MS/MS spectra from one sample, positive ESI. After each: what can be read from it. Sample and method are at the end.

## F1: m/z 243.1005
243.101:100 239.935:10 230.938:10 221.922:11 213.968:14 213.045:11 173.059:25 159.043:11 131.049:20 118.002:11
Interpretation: Ion formula C15H15O3+; adduct and structure open. A better scan would help confirm this. Eluted at 8.1 min.

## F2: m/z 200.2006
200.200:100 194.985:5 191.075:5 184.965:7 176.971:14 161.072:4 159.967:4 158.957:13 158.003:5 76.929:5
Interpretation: Tentative composition C12H26NO+. A better scan would help confirm this. Eluted at 8.2 min.

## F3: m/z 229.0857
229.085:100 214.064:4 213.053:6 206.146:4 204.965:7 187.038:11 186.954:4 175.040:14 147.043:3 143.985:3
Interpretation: Ion formula C14H13O3+; adduct and structure open. Eluted at 8.2 min.

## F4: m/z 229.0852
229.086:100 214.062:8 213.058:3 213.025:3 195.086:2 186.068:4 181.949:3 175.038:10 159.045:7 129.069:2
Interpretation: Tentative composition C14H13O3+. Eluted at 8.3 min.

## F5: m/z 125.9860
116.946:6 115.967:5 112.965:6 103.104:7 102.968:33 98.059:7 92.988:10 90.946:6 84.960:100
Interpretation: Likely calcium adduct ion: CaC3H4NO2+. Eluted at 8.4 min.

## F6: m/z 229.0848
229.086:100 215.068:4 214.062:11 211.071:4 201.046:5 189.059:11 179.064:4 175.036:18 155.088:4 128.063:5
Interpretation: Likely formula C14H12O3 ([M+H]+, ion C14H13O3+). Eluted at 8.4 min.

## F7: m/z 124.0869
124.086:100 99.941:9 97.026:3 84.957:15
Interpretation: Tentative composition C6H10N3+. Eluted at 8.4 min.

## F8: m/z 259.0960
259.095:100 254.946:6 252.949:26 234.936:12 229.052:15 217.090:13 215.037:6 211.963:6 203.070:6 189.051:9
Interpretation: Tentative composition C15H15O4+. Eluted at 8.4 min.

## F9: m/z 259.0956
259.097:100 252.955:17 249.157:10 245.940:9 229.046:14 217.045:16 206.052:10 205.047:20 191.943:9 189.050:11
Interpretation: Ion formula C15H15O4+; adduct and structure open. A better scan would help confirm this. Eluted at 8.5 min.

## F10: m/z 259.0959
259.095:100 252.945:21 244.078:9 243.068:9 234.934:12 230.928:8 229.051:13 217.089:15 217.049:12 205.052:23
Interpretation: Likely formula C15H14O4 ([M+H]+, ion C15H15O4+). Eluted at 8.5 min.

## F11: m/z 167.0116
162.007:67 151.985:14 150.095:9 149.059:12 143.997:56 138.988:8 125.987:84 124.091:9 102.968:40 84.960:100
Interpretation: Likely inorganic or metal-containing ion. Eluted at 8.5 min.

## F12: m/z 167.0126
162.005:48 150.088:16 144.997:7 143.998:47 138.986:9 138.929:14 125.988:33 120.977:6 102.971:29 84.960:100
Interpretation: Likely inorganic or metal-containing ion. Eluted at 8.5 min.

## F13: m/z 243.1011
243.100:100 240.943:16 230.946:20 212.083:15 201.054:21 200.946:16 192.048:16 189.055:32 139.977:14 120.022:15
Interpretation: Tentative composition C15H15O3+. Eluted at 8.6 min.

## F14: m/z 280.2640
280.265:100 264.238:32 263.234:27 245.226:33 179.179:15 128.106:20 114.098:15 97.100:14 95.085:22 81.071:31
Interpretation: A weak lead: FA 18:2 amide, C18H33NO, [M+H]+. Eluted at 8.6 min.

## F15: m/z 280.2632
280.263:100[precursor] 264.239:15 263.236:56[C18H31O+ loss of NH3] 245.225:34[C18H29+ loss of H2O + NH3] 184.169:7[C11H22NO+ loss of C7H12] 165.164:8[C12H21+] 121.101:7[C9H13+] 97.101:10[C7H13+] 95.085:11[C7H11+] 81.070:12[C6H9+]
Interpretation: A weak lead: FA 18:2 amide, C18H33NO, [M+H]+. Eluted at 8.7 min.

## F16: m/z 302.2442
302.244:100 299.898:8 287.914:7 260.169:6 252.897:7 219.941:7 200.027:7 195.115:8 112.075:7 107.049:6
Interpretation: Ion formula C18H33NNaO+; adduct and structure open. This ion alone may not settle the call. Eluted at 8.7 min.

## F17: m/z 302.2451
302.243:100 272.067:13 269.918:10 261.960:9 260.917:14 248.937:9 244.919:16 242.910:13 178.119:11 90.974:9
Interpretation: Ion formula C18H33NNaO+; adduct and structure open. This ion alone may not settle the call. Eluted at 8.7 min.

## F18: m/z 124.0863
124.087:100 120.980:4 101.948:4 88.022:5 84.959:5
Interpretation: Tentative composition C6H10N3+. A better scan would help confirm this. Eluted at 8.9 min.

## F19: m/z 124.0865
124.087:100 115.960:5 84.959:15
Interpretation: Tentative composition C6H10N3+. A better scan would help confirm this. Eluted at 8.9 min.

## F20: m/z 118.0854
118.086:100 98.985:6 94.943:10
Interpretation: Tentative composition C5H12NO2+. A better scan would help confirm this. Eluted at 9.0 min.

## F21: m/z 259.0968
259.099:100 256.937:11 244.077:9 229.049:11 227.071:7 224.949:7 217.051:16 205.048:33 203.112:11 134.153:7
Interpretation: Likely formula C15H14O4 ([M+H]+, ion C15H15O4+). Eluted at 9.0 min.

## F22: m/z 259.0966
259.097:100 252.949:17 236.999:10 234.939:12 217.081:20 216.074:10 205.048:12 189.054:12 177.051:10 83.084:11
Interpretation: Tentative composition C15H15O4+. Eluted at 9.0 min.

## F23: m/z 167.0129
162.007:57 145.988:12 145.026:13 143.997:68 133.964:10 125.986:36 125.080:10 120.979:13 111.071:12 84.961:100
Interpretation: Likely calcium adduct ion: CaC5H7N2O2+. A better scan would help confirm this. Eluted at 9.1 min.

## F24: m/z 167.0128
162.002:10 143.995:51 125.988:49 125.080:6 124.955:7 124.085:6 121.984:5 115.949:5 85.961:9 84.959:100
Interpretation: Likely inorganic or metal-containing ion. Eluted at 9.1 min.

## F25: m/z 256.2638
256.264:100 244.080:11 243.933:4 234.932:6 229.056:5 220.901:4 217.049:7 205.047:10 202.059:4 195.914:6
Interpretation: Tentative composition C16H34NO+. A better scan would help confirm this. Eluted at 9.1 min.

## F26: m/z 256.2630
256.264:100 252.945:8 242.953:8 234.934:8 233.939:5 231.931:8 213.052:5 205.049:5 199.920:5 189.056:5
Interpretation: Tentative composition C16H34NO+. A better scan would help confirm this. Eluted at 9.2 min.

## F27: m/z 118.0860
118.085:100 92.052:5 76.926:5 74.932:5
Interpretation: Tentative composition C5H12NO2+. Eluted at 9.2 min.

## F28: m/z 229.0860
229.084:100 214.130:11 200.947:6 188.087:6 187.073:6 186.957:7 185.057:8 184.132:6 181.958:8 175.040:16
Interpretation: Tentative composition C14H13O3+. Eluted at 9.3 min.

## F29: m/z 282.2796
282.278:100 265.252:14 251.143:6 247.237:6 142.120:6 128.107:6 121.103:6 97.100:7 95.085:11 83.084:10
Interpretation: Likely the lipid FA 18:1 amide (C18H35NO, [M+H]+). Eluted at 9.4 min.

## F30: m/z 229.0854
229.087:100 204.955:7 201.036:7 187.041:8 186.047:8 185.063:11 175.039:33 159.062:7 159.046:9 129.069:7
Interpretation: Ion formula C14H13O3+; adduct and structure open. Eluted at 9.4 min.

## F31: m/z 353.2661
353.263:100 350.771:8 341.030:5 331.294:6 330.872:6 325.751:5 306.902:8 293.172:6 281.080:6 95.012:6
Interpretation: Ion formula C19H38NaO4+; adduct and structure open. This ion alone may not settle the call. Eluted at 9.4 min.

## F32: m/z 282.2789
282.279:100[precursor] 265.253:13[C18H33O+ loss of NH3] 247.242:7[C18H31+ loss of H2O + NH3] 149.131:3 135.117:3[C10H15+] 114.092:6[C6H12NO+] 111.117:4[C8H15+] 97.101:7[C7H13+] 95.086:4[C7H11+] 83.085:4[C6H11+]
Interpretation: A weak lead: FA 18:1 amide, C18H35NO, [M+H]+. Eluted at 9.4 min.

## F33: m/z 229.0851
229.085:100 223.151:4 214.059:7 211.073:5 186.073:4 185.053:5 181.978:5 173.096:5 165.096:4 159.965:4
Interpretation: Ion formula C14H13O3+; adduct and structure open. A better scan would help confirm this. Eluted at 9.4 min.

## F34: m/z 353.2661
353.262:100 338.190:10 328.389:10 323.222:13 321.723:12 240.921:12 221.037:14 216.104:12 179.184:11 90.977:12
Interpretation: Ion formula C19H38NaO4+; adduct and structure open. This ion alone may not settle the call. Eluted at 9.4 min.

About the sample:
Organism: Citrus sinensis
MS platform: maXis 4G
Preparation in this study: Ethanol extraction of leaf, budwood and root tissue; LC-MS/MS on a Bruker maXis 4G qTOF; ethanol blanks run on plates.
Health: Survivor
Genotype: rootstock Sour Orange
Strain: Parson Brown scion
Setting: orchard grove
Material: Leaf
Disease rating: 1.5
Extract: ethanol
Title: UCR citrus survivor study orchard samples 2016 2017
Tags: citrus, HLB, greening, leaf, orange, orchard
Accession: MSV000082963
